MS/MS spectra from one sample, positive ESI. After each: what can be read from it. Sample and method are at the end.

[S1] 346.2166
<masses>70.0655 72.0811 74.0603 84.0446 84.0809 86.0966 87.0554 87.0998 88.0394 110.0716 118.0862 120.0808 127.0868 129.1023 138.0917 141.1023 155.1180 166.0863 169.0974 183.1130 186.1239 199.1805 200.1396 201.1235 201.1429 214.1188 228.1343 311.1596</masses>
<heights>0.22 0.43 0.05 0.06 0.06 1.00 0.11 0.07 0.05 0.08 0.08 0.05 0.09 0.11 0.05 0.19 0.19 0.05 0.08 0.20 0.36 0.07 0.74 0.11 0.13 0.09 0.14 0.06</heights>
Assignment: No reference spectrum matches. Ranked ion formulas (unconfirmed): C16H32N3O3S+, score 0.12. By mass alone: 169.0974 C8H13N2O2+, 155.1180 C8H15N2O+, 141.1023 C7H13N2O+, 127.0868 C6H11N2O+, 87.0554 C3H7N2O+, 86.0966 C5H12N+, 72.0811 C4H10N+, 70.0655 C4H8N+. Often a marker: 86.0966 (leucine or isoleucine immonium), 70.0655 (proline immonium); isomers are possible. Observed at 116 s.

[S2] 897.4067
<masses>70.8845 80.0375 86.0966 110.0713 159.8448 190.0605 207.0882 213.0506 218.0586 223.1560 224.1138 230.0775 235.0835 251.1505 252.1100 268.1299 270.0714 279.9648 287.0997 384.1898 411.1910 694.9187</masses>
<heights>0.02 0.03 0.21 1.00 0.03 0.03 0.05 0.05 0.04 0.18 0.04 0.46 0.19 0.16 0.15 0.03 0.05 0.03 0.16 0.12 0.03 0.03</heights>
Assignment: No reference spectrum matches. No formula scored well. By mass alone: 110.0713 C5H8N3+, 86.0966 C5H12N+. Often a marker: 110.0713 (histidine immonium), 86.0966 (leucine or isoleucine immonium); isomers are possible. Observed at 129 s.

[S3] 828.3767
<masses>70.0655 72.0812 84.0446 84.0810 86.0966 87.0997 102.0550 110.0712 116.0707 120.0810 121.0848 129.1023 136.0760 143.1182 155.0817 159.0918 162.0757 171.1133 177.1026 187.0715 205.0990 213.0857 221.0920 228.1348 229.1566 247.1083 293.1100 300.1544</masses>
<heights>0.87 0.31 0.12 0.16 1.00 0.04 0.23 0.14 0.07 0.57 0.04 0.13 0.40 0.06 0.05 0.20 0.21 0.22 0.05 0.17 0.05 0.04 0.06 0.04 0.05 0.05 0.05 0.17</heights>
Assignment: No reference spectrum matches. No formula scored well. By mass alone: 171.1133 C8H15N2O2+, 159.0918 C10H11N2+, 136.0760 C8H10NO+, 120.0810 C8H10N+, 102.0550 C4H8NO2+, 86.0966 C5H12N+, 72.0812 C4H10N+, 70.0655 C4H8N+. Often a marker: 159.0918 (tryptophan immonium), 136.0760 (tyrosine immonium), 120.0810 (phenylalanine immonium); isomers are possible. Observed at 194 s.

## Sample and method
Organism or sample type: Mus musculus
Mass spectrometer: Q Exactive
Material: colon
Method: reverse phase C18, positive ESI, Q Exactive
Extract: methanol-water (1:1)
Dataset: ABX 3D Mouse Plates 1-16
Accession: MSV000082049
